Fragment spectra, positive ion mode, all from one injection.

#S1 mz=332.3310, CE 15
91.0555 (21, C7H7+), 93.0583 (5), 100.0260 (5), 182.1794 (5), 195.1005 (6), 195.9613 (6), 240.2686 (42, C16H34N+), 241.2713 (16), 315.9910 (7), 332.3329 (100, C23H42N+ precursor)
Call: Tentatively Benzyl-dimethyl-tetradecylammonium, CCCCCCCCCCCCCC[N+](C)(C)Cc1ccccc1 or a related isomer (C23H42N, [M]+). This scan alone may not settle the call. Confidence 0.52. It comes off at 1290 s.
Ranked candidates: Benzyl-dimethyl-tetradecylammonium, CCCCCCCCCCCCCC[N+](C)(C)Cc1ccccc1 as [M]+: 52%; Piptamine(antibiotic), CCCCCCCCCCCCCCCN(C)Cc1ccccc1 as [M+H]+: 10%; N-benzylhexadecan-1-amine, CCCCCCCCCCCCCCCCNCc1ccccc1 as [M+H]+: 6%; other: 32%

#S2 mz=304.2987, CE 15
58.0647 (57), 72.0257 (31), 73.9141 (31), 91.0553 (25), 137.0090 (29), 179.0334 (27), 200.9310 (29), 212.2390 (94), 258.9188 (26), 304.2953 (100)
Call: Composition C21H38N+; not identified further. It comes off at 1298 s.

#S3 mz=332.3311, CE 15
91.0529 (55, C7H7+), 105.9975 (16), 166.0918 (10), 178.9649 (9), 240.2647 (32, C16H34N+), 240.2713 (21), 241.2743 (15), 261.2821 (11), 262.2651 (9), 332.3321 (100, C23H42N+ precursor)
Call: Tentatively Benzyl-dimethyl-tetradecylammonium, CCCCCCCCCCCCCC[N+](C)(C)Cc1ccccc1 or a related isomer (C23H42N, [M]+). Class: Benzene and substituted derivatives. Confidence 0.56. It comes off at 1300 s.
Ranked candidates: Benzyl-dimethyl-tetradecylammonium, CCCCCCCCCCCCCC[N+](C)(C)Cc1ccccc1 as [M]+: 56%; Piptamine(antibiotic), CCCCCCCCCCCCCCCN(C)Cc1ccccc1 as [M+H]+: 9%; N-benzylhexadecan-1-amine, CCCCCCCCCCCCCCCCNCc1ccccc1 as [M+H]+: 7%; other: 28%

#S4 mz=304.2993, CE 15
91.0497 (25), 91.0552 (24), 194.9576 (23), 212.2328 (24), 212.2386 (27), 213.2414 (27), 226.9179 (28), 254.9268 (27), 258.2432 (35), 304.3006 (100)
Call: Composition C21H38N+; not identified further. This scan alone may not settle the call. Much of the strong signal is not assigned to this ion. It comes off at 1308 s.

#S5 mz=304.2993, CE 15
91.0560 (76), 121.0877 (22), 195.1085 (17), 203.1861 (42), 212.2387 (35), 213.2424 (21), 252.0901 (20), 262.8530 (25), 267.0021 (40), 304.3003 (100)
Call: Ion formula probably C21H38N+. Much of the strong signal is not assigned to this ion. It comes off at 1308 s.

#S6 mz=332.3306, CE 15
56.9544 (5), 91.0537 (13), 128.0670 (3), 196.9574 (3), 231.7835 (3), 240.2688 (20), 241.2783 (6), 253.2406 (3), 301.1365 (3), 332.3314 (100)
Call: Tentatively Benzyl-dimethyl-tetradecylammonium, CCCCCCCCCCCCCC[N+](C)(C)Cc1ccccc1 or a related isomer (C23H42N, [M]+). It comes off at 1310 s.

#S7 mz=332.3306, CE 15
91.0542 (13, C7H7+), 165.2118 (3), 171.0998 (4), 180.9672 (5), 237.9560 (3), 240.2700 (29, C16H34N+), 248.9406 (6), 252.9480 (4), 255.1571 (5), 332.3316 (100, C23H42N+ precursor)
Call: Tentatively Benzyl-dimethyl-tetradecylammonium, CCCCCCCCCCCCCC[N+](C)(C)Cc1ccccc1 or a related isomer (C23H42N, [M]+). Class: Benzene and substituted derivatives. Confidence 0.56. It comes off at 1310 s.
Ranked candidates: Benzyl-dimethyl-tetradecylammonium, CCCCCCCCCCCCCC[N+](C)(C)Cc1ccccc1 as [M]+: 56%; N-benzylhexadecan-1-amine, CCCCCCCCCCCCCCCCNCc1ccccc1 as [M+H]+: 9%; Piptamine(antibiotic), CCCCCCCCCCCCCCCN(C)Cc1ccccc1 as [M+H]+: 6%; other: 29%

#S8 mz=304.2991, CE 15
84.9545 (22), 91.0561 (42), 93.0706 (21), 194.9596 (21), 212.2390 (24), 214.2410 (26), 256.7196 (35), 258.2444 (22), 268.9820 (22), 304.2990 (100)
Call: Composition C21H38N+; not identified further. This scan alone may not settle the call. Much of the strong signal is not assigned to this ion. It comes off at 1318 s.

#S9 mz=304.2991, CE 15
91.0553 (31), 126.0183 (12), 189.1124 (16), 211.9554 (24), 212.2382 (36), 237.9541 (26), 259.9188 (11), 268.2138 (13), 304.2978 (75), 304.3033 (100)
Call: Tentatively Benzododecinium, CCCCCCCCCCCC[N+](C)(C)Cc1ccccc1 or a related isomer (C21H38N, [M]+). It comes off at 1318 s.

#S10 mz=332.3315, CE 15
91.0555 (33, C7H7+), 162.8583 (12), 213.9872 (7), 239.1442 (7), 240.2689 (75, C16H34N+), 241.2713 (8), 273.2130 (7), 294.1835 (7), 297.7223 (8), 332.3319 (100, C23H42N+ precursor)
Call: Tentatively Benzyl-dimethyl-tetradecylammonium, CCCCCCCCCCCCCC[N+](C)(C)Cc1ccccc1 or a related isomer (C23H42N, [M]+). Confidence 0.62. It comes off at 1320 s.
Ranked candidates: Benzyl-dimethyl-tetradecylammonium, CCCCCCCCCCCCCC[N+](C)(C)Cc1ccccc1 as [M]+: 62%; N-benzylhexadecan-1-amine, CCCCCCCCCCCCCCCCNCc1ccccc1 as [M+H]+: 6%; Piptamine(antibiotic), CCCCCCCCCCCCCCCN(C)Cc1ccccc1 as [M+H]+: 5%; other: 27%

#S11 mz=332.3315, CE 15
91.0532 (24, C7H7+), 92.0579 (10), 93.0697 (9, C7H9+), 114.9332 (8), 180.0178 (9), 240.2686 (80, C16H34N+), 241.2701 (17), 241.2780 (6), 253.0172 (5), 332.3295 (100, C23H42N+ precursor)
Call: Tentatively Benzyl-dimethyl-tetradecylammonium, CCCCCCCCCCCCCC[N+](C)(C)Cc1ccccc1 or a related isomer (C23H42N, [M]+). This scan alone may not settle the call. Confidence 0.58. It comes off at 1321 s.
Ranked candidates: Benzyl-dimethyl-tetradecylammonium, CCCCCCCCCCCCCC[N+](C)(C)Cc1ccccc1 as [M]+: 58%; N-benzylhexadecan-1-amine, CCCCCCCCCCCCCCCCNCc1ccccc1 as [M+H]+: 5%; Piptamine(antibiotic), CCCCCCCCCCCCCCCN(C)Cc1ccccc1 as [M+H]+: 4%; other: 33%

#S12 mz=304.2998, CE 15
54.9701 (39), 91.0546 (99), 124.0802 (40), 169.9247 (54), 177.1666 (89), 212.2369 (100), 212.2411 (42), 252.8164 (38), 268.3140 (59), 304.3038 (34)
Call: Tentatively Benzododecinium, CCCCCCCCCCCC[N+](C)(C)Cc1ccccc1 or a related isomer (C21H38N, [M]+). Much of the strong signal is not assigned to this ion. It comes off at 1328 s.

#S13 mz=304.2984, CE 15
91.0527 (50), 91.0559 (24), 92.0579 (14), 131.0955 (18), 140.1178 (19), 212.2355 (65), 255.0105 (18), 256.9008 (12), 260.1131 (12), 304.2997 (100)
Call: Tentatively Benzododecinium, CCCCCCCCCCCC[N+](C)(C)Cc1ccccc1 or a related isomer (C21H38N, [M]+). It comes off at 1338 s.

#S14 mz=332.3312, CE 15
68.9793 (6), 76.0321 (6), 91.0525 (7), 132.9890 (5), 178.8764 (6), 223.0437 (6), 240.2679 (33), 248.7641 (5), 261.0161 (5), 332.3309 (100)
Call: Tentatively Benzyl-dimethyl-tetradecylammonium, CCCCCCCCCCCCCC[N+](C)(C)Cc1ccccc1 or a related isomer (C23H42N, [M]+). It comes off at 1341 s.

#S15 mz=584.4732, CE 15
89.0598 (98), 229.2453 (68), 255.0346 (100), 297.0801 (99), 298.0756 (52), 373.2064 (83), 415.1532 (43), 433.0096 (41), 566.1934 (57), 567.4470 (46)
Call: Neutral losses: NH3 to 567.4470. It comes off at 1346 s.

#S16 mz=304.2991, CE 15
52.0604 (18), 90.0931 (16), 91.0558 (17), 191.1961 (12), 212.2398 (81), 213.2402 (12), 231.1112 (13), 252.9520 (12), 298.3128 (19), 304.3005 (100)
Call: Ion formula probably C21H38N+. Much of the strong signal is not assigned to this ion. It comes off at 1349 s.

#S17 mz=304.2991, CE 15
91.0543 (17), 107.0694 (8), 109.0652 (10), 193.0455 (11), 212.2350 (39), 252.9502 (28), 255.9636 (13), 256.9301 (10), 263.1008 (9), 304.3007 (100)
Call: Tentatively Benzododecinium, CCCCCCCCCCCC[N+](C)(C)Cc1ccccc1 or a related isomer (C21H38N, [M]+). It comes off at 1349 s.

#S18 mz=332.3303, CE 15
55.9869 (19), 65.0400 (12, C5H5+), 91.0545 (66, C7H7+), 161.8117 (9), 205.7720 (11), 240.2679 (100, C16H34N+), 241.2673 (17), 253.0758 (13), 274.9348 (9), 332.3299 (81, C23H42N+ precursor)
Call: Tentatively Benzyl-dimethyl-tetradecylammonium, CCCCCCCCCCCCCC[N+](C)(C)Cc1ccccc1 or a related isomer (C23H42N, [M]+). Class: Benzene and substituted derivatives. Confidence 0.62. It comes off at 1351 s.
Ranked candidates: Benzyl-dimethyl-tetradecylammonium, CCCCCCCCCCCCCC[N+](C)(C)Cc1ccccc1 as [M]+: 62%; Piptamine(antibiotic), CCCCCCCCCCCCCCCN(C)Cc1ccccc1 as [M+H]+: 4%; N-benzylhexadecan-1-amine, CCCCCCCCCCCCCCCCNCc1ccccc1 as [M+H]+: 4%; other: 30%

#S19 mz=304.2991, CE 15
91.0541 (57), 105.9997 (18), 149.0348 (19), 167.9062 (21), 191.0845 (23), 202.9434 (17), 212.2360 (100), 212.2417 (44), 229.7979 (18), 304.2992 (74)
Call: Tentatively Benzododecinium, CCCCCCCCCCCC[N+](C)(C)Cc1ccccc1 or a related isomer (C21H38N, [M]+). Much of the strong signal is not assigned to this ion. It comes off at 1359 s.

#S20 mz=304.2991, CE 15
58.0643 (16, C3H8N+), 91.0547 (63, C7H7+), 92.0579 (18), 212.2362 (88, C14H30N+), 251.0953 (16), 254.9651 (28), 256.9438 (12), 270.9583 (18), 285.9755 (15), 304.3000 (100, C21H38N+ precursor)
Call: Tentatively Benzododecinium, CCCCCCCCCCCC[N+](C)(C)Cc1ccccc1 or a related isomer (C21H38N, [M]+). Class: Benzene and substituted derivatives. Confidence 0.62. It comes off at 1359 s.
Ranked candidates for C21H38N [M]+: Benzododecinium, CCCCCCCCCCCC[N+](C)(C)Cc1ccccc1: 62%; other: 38%

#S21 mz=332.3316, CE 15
91.0540 (31, C7H7+), 111.0851 (11), 189.0083 (10), 194.9595 (20), 240.2679 (88, C16H34N+), 240.2738 (17), 241.2732 (22), 244.9203 (14), 245.9292 (16), 332.3304 (100, C23H42N+ precursor)
Call: Tentatively Benzyl-dimethyl-tetradecylammonium, CCCCCCCCCCCCCC[N+](C)(C)Cc1ccccc1 or a related isomer (C23H42N, [M]+). Class: Benzene and substituted derivatives. Confidence 0.56. It comes off at 1361 s.
Ranked candidates: Benzyl-dimethyl-tetradecylammonium, CCCCCCCCCCCCCC[N+](C)(C)Cc1ccccc1 as [M]+: 56%; N-benzylhexadecan-1-amine, CCCCCCCCCCCCCCCCNCc1ccccc1 as [M+H]+: 10%; Piptamine(antibiotic), CCCCCCCCCCCCCCCN(C)Cc1ccccc1 as [M+H]+: 7%; other: 27%

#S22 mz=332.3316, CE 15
79.0428 (4), 91.0502 (3), 91.0550 (27, C7H7+), 237.9514 (5), 239.9525 (4), 240.2645 (10), 240.2702 (47, C16H34N+), 274.8458 (6), 292.3174 (4), 332.3321 (100, C23H42N+ precursor)
Call: Tentatively Benzyl-dimethyl-tetradecylammonium, CCCCCCCCCCCCCC[N+](C)(C)Cc1ccccc1 or a related isomer (C23H42N, [M]+). Confidence 0.61. It comes off at 1362 s.
Ranked candidates for C23H42N [M]+: Benzyl-dimethyl-tetradecylammonium, CCCCCCCCCCCCCC[N+](C)(C)Cc1ccccc1: 44%; other: 56%

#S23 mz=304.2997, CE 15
91.0546 (28, C7H7+), 92.0575 (3), 212.2370 (49, C14H30N+), 213.2408 (8), 304.2999 (100, C21H38N+ precursor)
Call: Tentatively Benzododecinium, CCCCCCCCCCCC[N+](C)(C)Cc1ccccc1 or a related isomer (C21H38N, [M]+). Class: Benzene and substituted derivatives. Confidence 0.54. It comes off at 1370 s.
Ranked candidates for C21H38N [M]+: Benzododecinium, CCCCCCCCCCCC[N+](C)(C)Cc1ccccc1: 54%; other: 46%

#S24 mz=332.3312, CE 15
58.0653 (3, C3H8N+), 91.0550 (30, C7H7+), 161.1114 (3), 240.2681 (32, C16H34N+), 241.2684 (5), 241.2740 (15), 254.9281 (9), 325.7256 (4), 329.1065 (3), 332.3287 (100, C23H42N+ precursor)
Call: Tentatively Benzyl-dimethyl-tetradecylammonium, CCCCCCCCCCCCCC[N+](C)(C)Cc1ccccc1 or a related isomer (C23H42N, [M]+). Class: Benzene and substituted derivatives. Confidence 0.54. It comes off at 1372 s.
Ranked candidates for C23H42N [M]+: Benzyl-dimethyl-tetradecylammonium, CCCCCCCCCCCCCC[N+](C)(C)Cc1ccccc1: 54%; other: 46%

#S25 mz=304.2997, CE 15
91.0545 (25, C7H7+), 212.2373 (66, C14H30N+), 213.2416 (13), 304.2993 (100, C21H38N+ precursor)
Call: Tentatively Benzododecinium, CCCCCCCCCCCC[N+](C)(C)Cc1ccccc1 or a related isomer (C21H38N, [M]+). Class: Benzene and substituted derivatives. Confidence 0.54. It comes off at 1380 s.
Ranked candidates for C21H38N [M]+: Benzododecinium, CCCCCCCCCCCC[N+](C)(C)Cc1ccccc1: 54%; other: 46%

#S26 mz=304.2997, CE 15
91.0546 (22, C7H7+), 212.2372 (67, C14H30N+), 213.2408 (10), 304.2998 (100, C21H38N+ precursor)
Call: Tentatively Benzododecinium, CCCCCCCCCCCC[N+](C)(C)Cc1ccccc1 or a related isomer (C21H38N, [M]+). Class: Benzene and substituted derivatives. Confidence 0.54. It comes off at 1380 s.
Ranked candidates for C21H38N [M]+: Benzododecinium, CCCCCCCCCCCC[N+](C)(C)Cc1ccccc1: 54%; other: 46%

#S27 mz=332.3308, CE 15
61.9284 (6), 91.0545 (27, C7H7+), 136.1123 (5, C9H14N+), 146.0773 (7), 172.8000 (6), 240.2675 (73, C16H34N+), 240.2884 (10), 256.9056 (6), 286.1160 (10), 332.3322 (100, C23H42N+ precursor)
Call: Tentatively Benzyl-dimethyl-tetradecylammonium, CCCCCCCCCCCCCC[N+](C)(C)Cc1ccccc1 or a related isomer (C23H42N, [M]+). Class: Benzene and substituted derivatives. Confidence 0.62. It comes off at 1382 s.
Ranked candidates: Benzyl-dimethyl-tetradecylammonium, CCCCCCCCCCCCCC[N+](C)(C)Cc1ccccc1 as [M]+: 62%; N-benzylhexadecan-1-amine, CCCCCCCCCCCCCCCCNCc1ccccc1 as [M+H]+: 3%; other: 35%

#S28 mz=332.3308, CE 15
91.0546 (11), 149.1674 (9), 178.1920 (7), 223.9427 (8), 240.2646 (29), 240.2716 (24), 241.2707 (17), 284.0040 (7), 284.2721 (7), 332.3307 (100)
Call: Ion formula probably C23H42N+. It comes off at 1382 s.

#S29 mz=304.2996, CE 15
91.0536 (26, C7H7+), 160.0943 (2), 212.2371 (50, C14H30N+), 213.2401 (6), 304.2994 (100, C21H38N+ precursor)
Call: Tentatively Benzododecinium, CCCCCCCCCCCC[N+](C)(C)Cc1ccccc1 or a related isomer (C21H38N, [M]+). The call may need more than this one scan. Confidence 0.65. It comes off at 1390 s.
Ranked candidates for C21H38N [M]+: Benzododecinium, CCCCCCCCCCCC[N+](C)(C)Cc1ccccc1: 65%; other: 35%

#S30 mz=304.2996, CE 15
91.0544 (33, C7H7+), 92.0588 (4), 212.2368 (64, C14H30N+), 213.2396 (14), 304.2999 (100, C21H38N+ precursor)
Call: Tentatively Benzododecinium, CCCCCCCCCCCC[N+](C)(C)Cc1ccccc1 or a related isomer (C21H38N, [M]+). Class: Benzene and substituted derivatives. Confidence 0.54. It comes off at 1390 s.
Ranked candidates for C21H38N [M]+: Benzododecinium, CCCCCCCCCCCC[N+](C)(C)Cc1ccccc1: 54%; other: 46%

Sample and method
MS platform: Waters SYNAPT G2-S
